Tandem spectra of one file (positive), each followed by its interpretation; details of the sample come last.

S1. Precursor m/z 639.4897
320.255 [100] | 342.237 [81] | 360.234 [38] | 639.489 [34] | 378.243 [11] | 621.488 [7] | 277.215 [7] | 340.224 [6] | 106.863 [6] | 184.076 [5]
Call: Tentative formulas, best first: C34H68N2NaO7+, score 0.12. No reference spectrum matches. Elutes at 12.8 min.

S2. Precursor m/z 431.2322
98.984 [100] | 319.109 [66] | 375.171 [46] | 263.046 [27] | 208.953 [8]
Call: Precursor loses C4H8 to 375.171. Tentative formulas, best first: C22H36N2NaO3S+, score 0.15. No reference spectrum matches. Elutes at 13.1 min.

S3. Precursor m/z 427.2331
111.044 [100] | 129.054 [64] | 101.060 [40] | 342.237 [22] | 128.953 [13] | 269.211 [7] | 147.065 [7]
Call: Small ions: 129.054 C6H9O3+, 111.044 C6H7O2+, 101.060 C5H9O2+. No formula scored well. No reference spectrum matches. Elutes at 12.7 min.

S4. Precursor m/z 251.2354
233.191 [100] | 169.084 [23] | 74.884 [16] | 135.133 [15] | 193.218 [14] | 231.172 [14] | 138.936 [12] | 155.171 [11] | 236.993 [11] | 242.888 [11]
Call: The ion is C17H31O+. A better scan would help confirm this. Much of the strong signal is not assigned to this ion. Elutes at 12.7 min.

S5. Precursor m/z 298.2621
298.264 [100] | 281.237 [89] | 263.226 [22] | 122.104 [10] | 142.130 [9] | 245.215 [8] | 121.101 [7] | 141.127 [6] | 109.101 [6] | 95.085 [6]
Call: Precursor loses NH3 to 281.237, H2O + NH3 to 263.226. Small ions: 95.085 C7H11+. No formula scored well. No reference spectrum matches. Elutes at 12.9 min.

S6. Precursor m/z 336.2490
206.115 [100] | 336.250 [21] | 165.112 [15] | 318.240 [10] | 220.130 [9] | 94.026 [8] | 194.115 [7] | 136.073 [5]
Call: Precursor loses H2O to 318.240. Small ions: 165.112 C7H17O4+. Tentative formulas, best first: C18H35NNaO3+, score 0.16. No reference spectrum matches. Elutes at 13.0 min.

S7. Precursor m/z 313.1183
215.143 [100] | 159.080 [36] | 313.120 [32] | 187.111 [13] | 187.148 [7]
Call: Precursor loses H3PO4 to 215.143. Tentative formulas, best first: C15H22O5P+, score 0.58. The first would be C15H21O5P as [M+H]+. Under C15H22O5P+: peaks explained: 215.143 C15H19O+, 187.148 C14H19+, 187.111 C13H15O+, 159.080 C11H11O+. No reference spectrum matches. Elutes at 12.6 min.

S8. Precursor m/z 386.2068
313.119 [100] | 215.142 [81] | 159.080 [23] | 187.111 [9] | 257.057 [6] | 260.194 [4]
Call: Tentative formulas, best first: C19H33NO5P+, score 0.61. Under C19H33NO5P+: main product ions: 313.119 C15H22O5P+, 257.057 C11H14O5P+, 215.142 C15H19O+, 187.111 C13H15O+, 159.080 C11H11O+. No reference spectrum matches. Elutes at 12.6 min.

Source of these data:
Species: Mus musculus
Mass spectrometer: LTQ Orbitrap Velos
Study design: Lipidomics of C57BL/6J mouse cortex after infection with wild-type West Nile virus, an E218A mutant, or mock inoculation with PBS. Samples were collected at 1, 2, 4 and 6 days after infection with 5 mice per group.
This injection: method: LC-MS/MS lipidomics, positive mode, C18 150 mm; strain: C57BL/6J; time: 6 days; treatment: mock (PBS); material: brain cortex; extract: MPLEx chloroform/methanol, lipid phase
Project: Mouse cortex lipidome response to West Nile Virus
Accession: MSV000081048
